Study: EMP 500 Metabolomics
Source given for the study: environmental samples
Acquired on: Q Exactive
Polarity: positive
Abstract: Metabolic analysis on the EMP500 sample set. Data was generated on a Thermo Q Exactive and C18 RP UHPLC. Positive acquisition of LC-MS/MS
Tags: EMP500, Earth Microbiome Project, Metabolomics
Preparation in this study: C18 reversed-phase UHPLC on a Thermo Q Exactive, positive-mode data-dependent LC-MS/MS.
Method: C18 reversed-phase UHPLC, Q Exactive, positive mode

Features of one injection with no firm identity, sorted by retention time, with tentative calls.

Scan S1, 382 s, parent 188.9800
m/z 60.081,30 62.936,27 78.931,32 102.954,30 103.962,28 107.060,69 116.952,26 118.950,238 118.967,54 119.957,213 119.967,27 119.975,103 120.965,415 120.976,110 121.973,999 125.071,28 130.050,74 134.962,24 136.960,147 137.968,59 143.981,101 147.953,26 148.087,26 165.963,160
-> Likely inorganic or metal-containing ion. (p = 0.80)

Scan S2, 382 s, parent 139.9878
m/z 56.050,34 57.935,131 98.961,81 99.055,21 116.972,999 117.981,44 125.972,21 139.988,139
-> Likely inorganic or metal-containing ion. A better scan would help confirm this. (p = 0.78)

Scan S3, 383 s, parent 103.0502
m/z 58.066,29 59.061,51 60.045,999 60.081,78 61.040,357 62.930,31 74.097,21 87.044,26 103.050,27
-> Likely Acetylurea, CC(=O)NC(N)=O (C3H6N2O2, [M+H]+). (p = 0.80).
Candidates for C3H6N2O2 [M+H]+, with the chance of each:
  Acetylurea, CC(=O)NC(N)=O (0.80)
  not listed (0.20)
Annotated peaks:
  59.061 C2H7N2+ (CO2 lost)
  60.045 C2H6NO+ (HNCO lost)
  103.050 C3H7N2O2+ precursor

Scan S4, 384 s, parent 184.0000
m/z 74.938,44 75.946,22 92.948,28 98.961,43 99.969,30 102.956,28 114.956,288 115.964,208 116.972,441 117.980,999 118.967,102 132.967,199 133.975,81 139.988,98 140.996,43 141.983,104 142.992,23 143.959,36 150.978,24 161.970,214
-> Likely inorganic or metal-containing ion. (p = 0.80)

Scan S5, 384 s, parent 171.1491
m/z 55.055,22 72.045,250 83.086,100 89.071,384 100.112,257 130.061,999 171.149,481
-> Ion C9H19N2O+, likely [M+H]+ of C9H18N2O; structure open.

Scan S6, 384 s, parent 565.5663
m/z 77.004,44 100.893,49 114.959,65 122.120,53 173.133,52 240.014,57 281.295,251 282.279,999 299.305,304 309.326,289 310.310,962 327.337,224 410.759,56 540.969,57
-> Likely N-[2-(hexadecanoylamino)ethyl]octadecanamide, CCCCCCCCCCCCCCCCCC(=O)NCCNC(=O)CCCCCCCCCCCCCCC or a close isomer (C36H72N2O2, [M+H]+). (p = 0.73).
Candidates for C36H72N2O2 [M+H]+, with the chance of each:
  N-[2-(hexadecanoylamino)ethyl]octadecanamide, CCCCCCCCCCCCCCCCCC(=O)NCCNC(=O)CCCCCCCCCCCCCCC (0.73)
  not listed (0.27)
Annotated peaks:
  173.133 C13H17+
  281.295 C18H37N2+
  282.279 C18H36NO+
  299.305 C18H39N2O+
  309.326 C20H41N2+
  310.310 C20H40NO+
  327.337 C20H43N2O+

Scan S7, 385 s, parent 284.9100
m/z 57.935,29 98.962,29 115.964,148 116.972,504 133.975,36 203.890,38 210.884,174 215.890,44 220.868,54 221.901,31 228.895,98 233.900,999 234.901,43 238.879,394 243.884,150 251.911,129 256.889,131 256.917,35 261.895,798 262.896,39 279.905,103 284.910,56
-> Likely inorganic or metal-containing ion. (p = 0.80)

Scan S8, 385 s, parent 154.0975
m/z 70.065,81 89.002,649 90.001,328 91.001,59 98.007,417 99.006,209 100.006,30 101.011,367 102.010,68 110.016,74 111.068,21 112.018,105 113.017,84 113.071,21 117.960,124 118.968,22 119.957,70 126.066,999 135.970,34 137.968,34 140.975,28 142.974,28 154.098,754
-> Ion C7H12N3O+, likely [M+H]+ of C7H11N3O; structure open. Some main peaks are unassigned, so the spectrum may be mixed.

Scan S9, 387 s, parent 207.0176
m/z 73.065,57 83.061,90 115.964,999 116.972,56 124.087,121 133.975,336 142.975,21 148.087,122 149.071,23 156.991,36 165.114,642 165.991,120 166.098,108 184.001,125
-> Likely inorganic or metal-containing ion. A better scan would help confirm this. (p = 0.78)

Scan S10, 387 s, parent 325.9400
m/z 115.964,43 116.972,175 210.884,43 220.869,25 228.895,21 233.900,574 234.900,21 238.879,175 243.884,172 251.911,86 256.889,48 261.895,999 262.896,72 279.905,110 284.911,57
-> Likely inorganic or metal-containing ion. (p = 0.80)

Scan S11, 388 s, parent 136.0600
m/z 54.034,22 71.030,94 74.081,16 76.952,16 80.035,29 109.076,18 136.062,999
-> Tentative composition C5H6N5+.

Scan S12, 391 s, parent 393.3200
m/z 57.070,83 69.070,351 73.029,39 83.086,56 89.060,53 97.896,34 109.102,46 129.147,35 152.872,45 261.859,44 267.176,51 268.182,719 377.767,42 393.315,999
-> Fragments with one fitting formula: 109.102 C8H13+, 89.060 C4H9O2+, 83.086 C6H11+, 73.029 C3H5O2+, 69.070 C5H9+, 57.070 C4H9+.

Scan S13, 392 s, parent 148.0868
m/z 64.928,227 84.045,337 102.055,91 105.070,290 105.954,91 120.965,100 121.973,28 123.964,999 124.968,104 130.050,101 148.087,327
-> Composition C8H10N3+; not identified further. A better scan would help confirm this. Some main peaks are unassigned, so the spectrum may be mixed.

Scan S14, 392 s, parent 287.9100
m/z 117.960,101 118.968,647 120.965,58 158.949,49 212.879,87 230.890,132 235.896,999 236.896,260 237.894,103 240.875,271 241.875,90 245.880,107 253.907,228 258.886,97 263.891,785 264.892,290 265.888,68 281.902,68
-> Likely inorganic or metal-containing ion. (p = 0.80)

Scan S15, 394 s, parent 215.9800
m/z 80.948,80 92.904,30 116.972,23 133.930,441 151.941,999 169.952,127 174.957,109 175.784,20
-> Likely inorganic or metal-containing ion. (p = 0.80)
